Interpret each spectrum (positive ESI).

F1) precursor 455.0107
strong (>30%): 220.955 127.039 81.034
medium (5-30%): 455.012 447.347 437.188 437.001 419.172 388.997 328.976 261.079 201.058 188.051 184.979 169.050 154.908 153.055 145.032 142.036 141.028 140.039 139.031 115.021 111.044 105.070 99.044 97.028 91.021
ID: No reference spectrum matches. No formula scored well. Fragments with one fitting formula: 169.050 C8H9O4+, 153.055 C8H9O3+, 127.039 C6H7O3+, 111.044 C6H7O2+, 105.070 C8H9+, 99.044 C5H7O2+, 97.028 C5H5O2+, 81.034 C5H5O+. Eluted at 5.4 min.

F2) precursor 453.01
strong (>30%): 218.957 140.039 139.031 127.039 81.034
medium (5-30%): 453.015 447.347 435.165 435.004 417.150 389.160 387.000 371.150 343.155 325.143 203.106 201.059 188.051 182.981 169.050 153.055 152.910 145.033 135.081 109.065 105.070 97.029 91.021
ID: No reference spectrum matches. No formula scored well. Fragments with one fitting formula: 169.050 C8H9O4+, 153.055 C8H9O3+, 135.081 C9H11O+, 127.039 C6H7O3+, 109.065 C7H9O+, 105.070 C8H9+, 97.029 C5H5O2+, 81.034 C5H5O+. Eluted at 5.4 min.

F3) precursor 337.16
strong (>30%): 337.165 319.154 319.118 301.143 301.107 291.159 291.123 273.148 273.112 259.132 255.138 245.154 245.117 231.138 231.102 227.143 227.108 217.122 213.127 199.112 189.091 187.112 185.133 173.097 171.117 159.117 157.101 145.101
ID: Probably not a sample metabolite as such: calcium adduct ion, CaC13H31NO4S+. Eluted at 5.4 min.

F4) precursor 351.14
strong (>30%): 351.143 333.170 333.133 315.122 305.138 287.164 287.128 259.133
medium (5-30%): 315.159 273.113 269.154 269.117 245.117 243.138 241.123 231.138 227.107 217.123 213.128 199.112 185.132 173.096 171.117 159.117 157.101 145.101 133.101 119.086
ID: Probably not a sample metabolite as such: calcium adduct ion, CaC18H28O2Cl+. Eluted at 5.4 min.

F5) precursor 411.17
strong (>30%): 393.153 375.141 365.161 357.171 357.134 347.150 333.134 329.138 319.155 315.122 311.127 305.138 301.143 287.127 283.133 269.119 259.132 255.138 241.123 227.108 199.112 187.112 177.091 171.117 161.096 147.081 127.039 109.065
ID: Probably not a sample metabolite as such: calcium adduct ion, CaC16H34NO6Cl+. A better scan would help confirm this. Eluted at 5.4 min.

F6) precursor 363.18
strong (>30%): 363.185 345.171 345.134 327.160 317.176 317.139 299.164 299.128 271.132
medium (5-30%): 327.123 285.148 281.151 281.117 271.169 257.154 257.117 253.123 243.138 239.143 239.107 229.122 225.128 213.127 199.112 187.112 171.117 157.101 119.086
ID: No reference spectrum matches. No formula scored well. Fragments with one fitting formula: 171.117 C13H15+, 119.086 C9H11+. Eluted at 5.5 min.

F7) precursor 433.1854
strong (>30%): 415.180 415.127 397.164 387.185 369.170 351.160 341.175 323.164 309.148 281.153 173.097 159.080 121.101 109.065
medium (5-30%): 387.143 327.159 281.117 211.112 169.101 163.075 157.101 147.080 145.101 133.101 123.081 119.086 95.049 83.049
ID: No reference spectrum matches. No formula scored well. Fragments with one fitting formula: 169.101 C13H13+, 133.101 C10H13+, 123.081 C8H11O+, 121.101 C9H13+, 119.086 C9H11+, 109.065 C7H9O+, 95.049 C6H7O+, 83.049 C5H7O+. Eluted at 5.6 min.

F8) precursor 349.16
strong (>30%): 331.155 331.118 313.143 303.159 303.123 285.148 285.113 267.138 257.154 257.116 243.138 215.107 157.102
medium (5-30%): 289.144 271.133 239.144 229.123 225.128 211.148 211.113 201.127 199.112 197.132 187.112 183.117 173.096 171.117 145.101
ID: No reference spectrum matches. No formula scored well. Fragments with one fitting formula: 171.117 C13H15+. Eluted at 5.6 min.

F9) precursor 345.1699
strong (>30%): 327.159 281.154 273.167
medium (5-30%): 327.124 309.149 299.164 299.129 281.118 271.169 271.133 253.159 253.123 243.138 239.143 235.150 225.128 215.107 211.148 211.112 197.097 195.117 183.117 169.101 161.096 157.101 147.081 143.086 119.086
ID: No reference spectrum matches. No formula scored well. Fragments with one fitting formula: 169.101 C13H13+, 143.086 C11H11+, 119.086 C9H11+. Eluted at 5.6 min.

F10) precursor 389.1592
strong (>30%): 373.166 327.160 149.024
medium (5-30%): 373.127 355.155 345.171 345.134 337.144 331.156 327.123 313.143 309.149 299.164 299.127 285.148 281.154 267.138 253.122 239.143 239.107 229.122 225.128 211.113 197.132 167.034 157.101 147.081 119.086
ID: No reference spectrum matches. No formula scored well. Fragments with one fitting formula: 119.086 C9H11+. Eluted at 5.6 min.

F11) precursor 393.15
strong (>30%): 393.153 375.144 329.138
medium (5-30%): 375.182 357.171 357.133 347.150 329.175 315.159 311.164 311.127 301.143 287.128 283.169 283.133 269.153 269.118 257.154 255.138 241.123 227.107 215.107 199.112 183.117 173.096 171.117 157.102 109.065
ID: Probably not a sample metabolite as such: calcium adduct ion, CaC15H31NO6S+. Eluted at 5.6 min.

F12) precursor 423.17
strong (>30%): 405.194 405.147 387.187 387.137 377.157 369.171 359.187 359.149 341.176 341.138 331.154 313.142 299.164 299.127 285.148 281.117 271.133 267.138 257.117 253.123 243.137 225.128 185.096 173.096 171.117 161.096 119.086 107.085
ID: Reads as metal adduct ion. Eluted at 5.7 min.

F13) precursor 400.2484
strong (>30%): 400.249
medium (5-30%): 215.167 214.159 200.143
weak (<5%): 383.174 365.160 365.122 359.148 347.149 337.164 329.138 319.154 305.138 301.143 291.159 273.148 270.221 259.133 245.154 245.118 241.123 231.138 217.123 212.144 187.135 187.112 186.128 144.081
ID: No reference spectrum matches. No formula scored well. Fragments with one fitting formula: 144.081 C10H10N+. Eluted at 5.7 min.

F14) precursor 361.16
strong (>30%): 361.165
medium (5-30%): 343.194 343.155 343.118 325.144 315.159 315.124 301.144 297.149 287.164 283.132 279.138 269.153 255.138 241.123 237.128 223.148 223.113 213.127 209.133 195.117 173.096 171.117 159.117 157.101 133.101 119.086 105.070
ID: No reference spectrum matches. No formula scored well. Fragments with one fitting formula: 171.117 C13H15+, 159.117 C12H15+, 133.101 C10H13+, 119.086 C9H11+, 105.070 C8H9+. Eluted at 5.7 min.

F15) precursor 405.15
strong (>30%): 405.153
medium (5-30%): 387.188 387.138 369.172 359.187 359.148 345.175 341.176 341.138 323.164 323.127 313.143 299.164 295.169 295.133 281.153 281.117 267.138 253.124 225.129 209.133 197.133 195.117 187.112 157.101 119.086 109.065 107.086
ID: Reads as metal adduct ion. Eluted at 5.8 min.

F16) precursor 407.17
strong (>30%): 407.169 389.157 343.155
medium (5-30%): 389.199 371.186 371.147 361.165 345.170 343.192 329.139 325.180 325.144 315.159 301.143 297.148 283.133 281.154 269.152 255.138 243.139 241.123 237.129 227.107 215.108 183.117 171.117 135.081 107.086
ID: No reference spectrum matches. No formula scored well. Fragments with one fitting formula: 171.117 C13H15+, 135.081 C9H11O+, 107.086 C8H11+. Eluted at 5.8 min.

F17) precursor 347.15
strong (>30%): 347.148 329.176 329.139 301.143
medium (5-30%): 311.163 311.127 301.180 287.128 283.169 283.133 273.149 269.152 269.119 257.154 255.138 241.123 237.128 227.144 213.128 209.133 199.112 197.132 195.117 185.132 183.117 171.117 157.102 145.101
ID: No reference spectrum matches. No formula scored well. Fragments with one fitting formula: 171.117 C13H15+. Eluted at 5.9 min.

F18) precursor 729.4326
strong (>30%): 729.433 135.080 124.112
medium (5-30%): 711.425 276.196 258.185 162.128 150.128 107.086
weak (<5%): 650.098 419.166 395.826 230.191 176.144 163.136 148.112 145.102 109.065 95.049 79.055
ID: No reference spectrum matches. No formula scored well. Fragments with one fitting formula: 162.128 C11H16N+, 150.128 C10H16N+, 135.080 C9H11O+, 124.112 C8H14N+, 107.086 C8H11+. Eluted at 5.9 min.

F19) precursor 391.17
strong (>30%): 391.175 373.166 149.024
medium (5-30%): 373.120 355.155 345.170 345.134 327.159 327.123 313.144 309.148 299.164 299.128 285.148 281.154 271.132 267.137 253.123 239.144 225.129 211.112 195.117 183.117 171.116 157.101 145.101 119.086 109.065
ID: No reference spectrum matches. No formula scored well. Fragments with one fitting formula: 171.116 C13H15+, 119.086 C9H11+, 109.065 C7H9O+. Eluted at 5.9 min.

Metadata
Source given for the study: environmental samples
Mass spectrometer: Q Exactive
Study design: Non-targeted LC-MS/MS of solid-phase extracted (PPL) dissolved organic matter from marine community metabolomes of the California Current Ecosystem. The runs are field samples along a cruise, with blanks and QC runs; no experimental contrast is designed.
This injection: material: seawater dissolved organic matter; extract: PPL solid-phase extraction, methanol elution; method: C18 reverse phase, positive ESI, Q Exactive
Dataset: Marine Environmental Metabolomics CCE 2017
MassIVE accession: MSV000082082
